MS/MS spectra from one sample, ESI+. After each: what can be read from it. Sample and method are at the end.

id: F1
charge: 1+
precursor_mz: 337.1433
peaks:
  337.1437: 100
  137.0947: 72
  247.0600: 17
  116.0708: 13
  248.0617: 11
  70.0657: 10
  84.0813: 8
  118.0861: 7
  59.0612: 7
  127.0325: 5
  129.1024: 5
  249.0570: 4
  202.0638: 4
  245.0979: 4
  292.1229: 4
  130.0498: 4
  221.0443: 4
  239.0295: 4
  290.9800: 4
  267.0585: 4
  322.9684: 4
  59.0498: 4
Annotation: Small ions: 116.0708 C5H10NO2+, 84.0813 C5H10N+, 70.0657 C4H8N+. Elutes at 1.1 min.

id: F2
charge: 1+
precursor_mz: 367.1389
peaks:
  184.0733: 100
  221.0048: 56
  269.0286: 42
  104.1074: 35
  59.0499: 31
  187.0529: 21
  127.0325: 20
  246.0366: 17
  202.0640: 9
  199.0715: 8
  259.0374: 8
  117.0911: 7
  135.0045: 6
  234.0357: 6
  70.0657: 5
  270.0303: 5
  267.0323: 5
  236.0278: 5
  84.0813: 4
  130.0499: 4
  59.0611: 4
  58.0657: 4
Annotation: The ion at 184.0733 would be the monomer if this is a proton-bound dimer. Small ions: 117.0911 C6H13O2+, 104.1074 C5H14NO+, 70.0657 C4H8N+. Elutes at 1.1 min.

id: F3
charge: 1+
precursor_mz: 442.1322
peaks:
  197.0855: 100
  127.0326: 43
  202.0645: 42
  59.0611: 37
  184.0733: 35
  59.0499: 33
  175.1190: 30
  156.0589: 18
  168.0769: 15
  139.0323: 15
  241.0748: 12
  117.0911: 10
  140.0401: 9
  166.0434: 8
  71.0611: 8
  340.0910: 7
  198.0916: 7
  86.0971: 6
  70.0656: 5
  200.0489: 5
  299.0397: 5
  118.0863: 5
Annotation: Small ions: 168.0769 C7H10N3O2+, 117.0911 C6H13O2+, 71.0611 C3H7N2+. Elutes at 1.1 min.

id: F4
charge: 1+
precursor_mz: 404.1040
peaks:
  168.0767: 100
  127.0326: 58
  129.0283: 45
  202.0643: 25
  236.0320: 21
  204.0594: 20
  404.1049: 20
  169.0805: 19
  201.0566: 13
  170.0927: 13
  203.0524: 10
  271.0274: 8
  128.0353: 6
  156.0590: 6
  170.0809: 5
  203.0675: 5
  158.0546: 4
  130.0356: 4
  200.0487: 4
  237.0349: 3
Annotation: Small ions: 170.0927 C7H12N3O2+, 168.0767 C7H10N3O2+. Elutes at 1.1 min.

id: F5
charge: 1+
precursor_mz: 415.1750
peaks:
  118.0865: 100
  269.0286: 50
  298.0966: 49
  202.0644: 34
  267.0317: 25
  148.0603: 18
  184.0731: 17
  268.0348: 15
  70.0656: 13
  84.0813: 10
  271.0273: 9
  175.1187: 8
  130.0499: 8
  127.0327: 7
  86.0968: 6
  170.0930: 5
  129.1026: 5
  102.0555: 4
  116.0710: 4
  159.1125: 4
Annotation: Small ions: 118.0865 C5H12NO2+, 84.0813 C5H10N+, 70.0656 C4H8N+. Elutes at 1.1 min.

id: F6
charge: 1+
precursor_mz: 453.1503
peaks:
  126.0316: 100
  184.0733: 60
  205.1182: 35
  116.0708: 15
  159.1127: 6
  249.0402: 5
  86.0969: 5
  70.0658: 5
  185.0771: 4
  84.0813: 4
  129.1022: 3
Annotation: Formula candidates: C20H25N2O10+, score 0.81. If right, neutral C20H24N2O10, [M+H]+. Under C20H25N2O10+: fragments: 249.0402 C12H9O6+, 205.1182 C8H17N2O4+, 159.1127 C7H15N2O2+, 116.0708 C5H10NO2+. Elutes at 1.1 min.

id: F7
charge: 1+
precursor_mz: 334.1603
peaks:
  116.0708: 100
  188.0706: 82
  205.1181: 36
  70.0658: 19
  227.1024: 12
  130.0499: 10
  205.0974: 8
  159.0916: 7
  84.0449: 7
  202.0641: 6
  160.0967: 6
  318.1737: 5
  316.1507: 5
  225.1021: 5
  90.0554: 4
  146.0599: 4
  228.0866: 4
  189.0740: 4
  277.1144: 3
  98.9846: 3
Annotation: Neutral losses: C5H7NO3 to 205.1181. Main product ions: 205.1181 C8H17N2O4+, 188.0706 C11H10NO2+, 116.0708 C5H10NO2+. Ion formula probably C13H24N3O7+. Elutes at 1.1 min.

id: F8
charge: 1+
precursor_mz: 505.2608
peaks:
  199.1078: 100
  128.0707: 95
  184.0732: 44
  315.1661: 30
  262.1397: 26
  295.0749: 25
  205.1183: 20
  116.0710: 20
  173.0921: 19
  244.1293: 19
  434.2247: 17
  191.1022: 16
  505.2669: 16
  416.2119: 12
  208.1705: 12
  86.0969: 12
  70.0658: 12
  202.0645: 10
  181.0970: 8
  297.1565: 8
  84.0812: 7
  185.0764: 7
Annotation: Small ions: 173.0921 C7H13N2O3+, 128.0707 C6H10NO2+, 116.0710 C5H10NO2+. Elutes at 1.1 min.

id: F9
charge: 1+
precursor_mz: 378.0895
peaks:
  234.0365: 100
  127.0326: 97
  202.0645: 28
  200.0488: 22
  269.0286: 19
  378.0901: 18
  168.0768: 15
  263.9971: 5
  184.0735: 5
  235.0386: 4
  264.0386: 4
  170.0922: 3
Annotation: Fragment formulas: 234.0365 C7H12N3O2S2+, 127.0326 C5H7N2S+. C12H20N5O5S2+; most likely C12H19N5O5S2 as [M+H]+. No structure assigned. Elutes at 1.2 min.
Candidates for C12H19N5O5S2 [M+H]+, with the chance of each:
Cn1cnc(SSCC(N)C(=O)NCC(=O)O)c1CC(N)C(=O)O (in silico): 0.16
not listed: 0.84

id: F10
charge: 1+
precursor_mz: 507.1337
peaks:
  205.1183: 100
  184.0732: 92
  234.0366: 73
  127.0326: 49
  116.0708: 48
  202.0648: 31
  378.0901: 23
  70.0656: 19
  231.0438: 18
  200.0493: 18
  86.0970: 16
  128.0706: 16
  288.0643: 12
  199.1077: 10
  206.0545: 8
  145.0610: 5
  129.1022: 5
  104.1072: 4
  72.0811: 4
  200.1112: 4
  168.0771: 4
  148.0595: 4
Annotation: Small ions: 116.0708 C5H10NO2+, 86.0970 C5H12N+, 70.0656 C4H8N+. Elutes at 1.2 min.

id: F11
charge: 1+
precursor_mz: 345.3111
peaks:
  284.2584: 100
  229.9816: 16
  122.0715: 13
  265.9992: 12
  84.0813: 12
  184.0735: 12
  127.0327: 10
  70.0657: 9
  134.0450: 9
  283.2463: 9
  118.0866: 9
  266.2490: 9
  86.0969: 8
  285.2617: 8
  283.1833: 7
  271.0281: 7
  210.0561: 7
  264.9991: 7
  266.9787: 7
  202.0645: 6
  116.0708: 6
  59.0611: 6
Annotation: Small ions: 122.0715 C6H8N3+, 84.0813 C5H10N+, 70.0657 C4H8N+. Formula candidates: C19H41N2O3+, score 0.28. Elutes at 1.2 min.

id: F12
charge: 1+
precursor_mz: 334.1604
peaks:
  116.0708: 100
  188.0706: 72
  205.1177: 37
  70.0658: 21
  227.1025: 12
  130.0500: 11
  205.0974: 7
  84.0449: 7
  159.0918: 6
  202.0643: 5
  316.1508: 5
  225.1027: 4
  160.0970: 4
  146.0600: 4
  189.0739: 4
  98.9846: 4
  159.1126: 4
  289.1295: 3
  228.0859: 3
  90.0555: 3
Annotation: Neutral losses: C5H7NO3 to 205.1177. Fragments: 227.1025 C10H15N2O4+, 205.0974 C11H13N2O2+, 188.0706 C11H10NO2+, 130.0500 C5H8NO3+, 116.0708 C5H10NO2+, 70.0658 C4H8N+. Ion formula probably C13H24N3O7+. Elutes at 1.2 min.

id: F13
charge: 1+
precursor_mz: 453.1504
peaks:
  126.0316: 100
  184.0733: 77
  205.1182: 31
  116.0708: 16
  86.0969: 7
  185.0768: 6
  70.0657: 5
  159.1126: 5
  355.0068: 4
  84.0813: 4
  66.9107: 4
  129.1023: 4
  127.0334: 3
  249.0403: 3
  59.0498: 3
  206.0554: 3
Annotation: Formula candidates: C20H25N2O10+, score 0.77. If right, neutral C20H24N2O10, [M+H]+. Under C20H25N2O10+: assigned ions: 205.1182 C8H17N2O4+, 116.0708 C5H10NO2+, 86.0969 C5H12N+, 70.0657 C4H8N+. Elutes at 1.2 min.

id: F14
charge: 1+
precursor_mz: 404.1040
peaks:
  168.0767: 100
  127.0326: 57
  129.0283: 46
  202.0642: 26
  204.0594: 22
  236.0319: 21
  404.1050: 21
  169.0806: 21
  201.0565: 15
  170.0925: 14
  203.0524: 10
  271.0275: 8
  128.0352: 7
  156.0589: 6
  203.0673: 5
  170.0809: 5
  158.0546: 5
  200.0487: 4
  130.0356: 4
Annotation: Small ions: 170.0925 C7H12N3O2+, 168.0767 C7H10N3O2+. Elutes at 1.2 min.

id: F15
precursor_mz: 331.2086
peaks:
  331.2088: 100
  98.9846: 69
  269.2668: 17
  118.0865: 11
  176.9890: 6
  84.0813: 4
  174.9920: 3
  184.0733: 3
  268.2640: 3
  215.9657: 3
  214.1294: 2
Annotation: C15H32NaO6+; most likely C15H32O6 as [M+Na]+. No structure assigned. Another ion of the same compound would help confirm this. Elutes at 1.2 min.

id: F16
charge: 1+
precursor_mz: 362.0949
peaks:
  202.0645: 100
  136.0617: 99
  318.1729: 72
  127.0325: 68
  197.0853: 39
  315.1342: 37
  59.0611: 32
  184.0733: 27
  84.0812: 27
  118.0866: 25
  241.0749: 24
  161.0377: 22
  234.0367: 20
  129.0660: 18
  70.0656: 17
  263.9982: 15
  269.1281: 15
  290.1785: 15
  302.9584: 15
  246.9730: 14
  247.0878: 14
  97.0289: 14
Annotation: Ion formula probably C12H20N5O4S2+. Another ion of the same compound would help confirm this. Elutes at 1.2 min.

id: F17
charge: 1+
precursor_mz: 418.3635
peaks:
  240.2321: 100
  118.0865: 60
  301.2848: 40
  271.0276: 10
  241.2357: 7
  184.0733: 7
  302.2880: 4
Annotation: Small ions: 118.0865 C5H12NO2+. Formula candidates: C22H48N3O4+, score 0.49. Elutes at 1.3 min.

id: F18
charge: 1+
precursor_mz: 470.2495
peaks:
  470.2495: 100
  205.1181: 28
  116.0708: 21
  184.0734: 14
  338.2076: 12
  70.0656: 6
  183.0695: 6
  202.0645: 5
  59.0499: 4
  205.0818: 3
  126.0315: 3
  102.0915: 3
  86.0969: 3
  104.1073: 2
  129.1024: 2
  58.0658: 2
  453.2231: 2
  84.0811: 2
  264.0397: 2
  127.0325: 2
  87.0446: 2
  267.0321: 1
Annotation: Neutral losses: C5H8O4 to 338.2076. Small ions: 116.0708 C5H10NO2+, 102.0915 C5H12NO+, 70.0656 C4H8N+. Elutes at 1.3 min.

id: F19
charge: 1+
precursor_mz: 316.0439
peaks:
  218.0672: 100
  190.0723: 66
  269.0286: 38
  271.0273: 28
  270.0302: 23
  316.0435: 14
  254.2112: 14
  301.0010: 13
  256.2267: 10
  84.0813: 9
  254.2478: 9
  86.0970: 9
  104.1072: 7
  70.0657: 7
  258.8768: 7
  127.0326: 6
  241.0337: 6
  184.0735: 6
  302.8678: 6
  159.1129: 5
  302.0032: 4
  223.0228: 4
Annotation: Neutral losses: H3PO4 to 218.0672. Small ions: 104.1072 C5H14NO+, 86.0970 C5H12N+, 84.0813 C5H10N+. Elutes at 1.3 min.

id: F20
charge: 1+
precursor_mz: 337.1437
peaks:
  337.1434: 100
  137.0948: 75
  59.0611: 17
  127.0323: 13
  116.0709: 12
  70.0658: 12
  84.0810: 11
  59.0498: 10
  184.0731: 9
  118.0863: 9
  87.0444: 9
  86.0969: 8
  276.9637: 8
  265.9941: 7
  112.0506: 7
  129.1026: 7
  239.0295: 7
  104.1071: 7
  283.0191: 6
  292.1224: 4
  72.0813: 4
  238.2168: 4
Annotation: Ion formula probably C14H21N6O2S+. Another ion of the same compound would help confirm this. Elutes at 1.3 min.

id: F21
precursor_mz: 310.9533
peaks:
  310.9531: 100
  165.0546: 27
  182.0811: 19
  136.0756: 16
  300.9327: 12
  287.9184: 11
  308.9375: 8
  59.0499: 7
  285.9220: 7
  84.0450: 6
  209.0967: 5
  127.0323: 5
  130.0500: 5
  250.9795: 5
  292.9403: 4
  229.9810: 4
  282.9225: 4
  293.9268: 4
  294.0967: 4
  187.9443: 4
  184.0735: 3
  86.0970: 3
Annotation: Neutral losses: NH3 to 293.9268, C2H4 to 282.9225. Small ions: 86.0970 C5H12N+, 84.0450 C4H6NO+. Elutes at 1.3 min.

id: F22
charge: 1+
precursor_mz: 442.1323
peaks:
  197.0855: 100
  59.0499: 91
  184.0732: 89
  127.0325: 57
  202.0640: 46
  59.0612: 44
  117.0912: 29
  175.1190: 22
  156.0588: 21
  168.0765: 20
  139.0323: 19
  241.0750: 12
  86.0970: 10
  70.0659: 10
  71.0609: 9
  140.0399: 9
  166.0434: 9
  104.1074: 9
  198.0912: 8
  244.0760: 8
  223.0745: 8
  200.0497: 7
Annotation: Small ions: 117.0912 C6H13O2+, 86.0970 C5H12N+, 70.0659 C4H8N+. Elutes at 1.3 min.

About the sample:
Source: Bathymodiolus childressi
Mass spectrometer: Q Exactive
Preparation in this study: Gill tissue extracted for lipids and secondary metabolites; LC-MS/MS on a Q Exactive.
Material: gill tissue
Study: Bathymodiolus comp
Tags: metabolomics
